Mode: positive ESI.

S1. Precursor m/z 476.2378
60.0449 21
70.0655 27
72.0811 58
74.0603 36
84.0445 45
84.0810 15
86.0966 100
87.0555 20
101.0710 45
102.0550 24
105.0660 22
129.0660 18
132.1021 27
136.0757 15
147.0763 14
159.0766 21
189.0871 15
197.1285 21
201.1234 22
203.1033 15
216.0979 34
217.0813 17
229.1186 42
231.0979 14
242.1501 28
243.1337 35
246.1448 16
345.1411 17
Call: Ion C19H34N5O9+, likely [M+H]+ of C19H33N5O9; structure open. A better scan would help confirm this. Estimated probability 0.71. Elutes at 69 s.
Assigned peaks: 60.0449 C2H6NO+; 70.0655 C4H8N+; 72.0811 C4H10N+; 74.0603 C3H8NO+; 84.0445 C4H6NO+; 84.0810 C5H10N+; 86.0966 C5H12N+; 87.0555 C3H7N2O+; 101.0710 C4H9N2O+; 102.0550 C4H8NO2+; 105.0660 C3H9N2O2+; 129.0660 C5H9N2O2+; 132.1021 C6H14NO2+; 136.0757 C8H10NO+; 147.0763 C5H11N2O3+; 159.0766 C6H11N2O3+; 189.0871 C7H13N2O4+; 197.1285 C10H17N2O2+; 201.1234 C9H17N2O3+; 203.1033 C8H15N2O4+; 216.0979 C8H14N3O4+; 217.0813 C8H13N2O5+; 229.1186 C10H17N2O4+; 231.0979 C9H15N2O5+; 242.1501 C11H20N3O3+; 243.1337 C11H19N2O4+; 246.1448 C10H20N3O4+; 345.1411 C13H21N4O7+ loss of C6H13NO2

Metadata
Organism: Mus musculus
Acquired on: Q Exactive
Preparation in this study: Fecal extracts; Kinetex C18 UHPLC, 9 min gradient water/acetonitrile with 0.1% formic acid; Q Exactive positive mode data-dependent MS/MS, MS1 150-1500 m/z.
Method: C18 UHPLC, Q Exactive, positive mode
Strain: C57BL/6N
Material: feces
Title: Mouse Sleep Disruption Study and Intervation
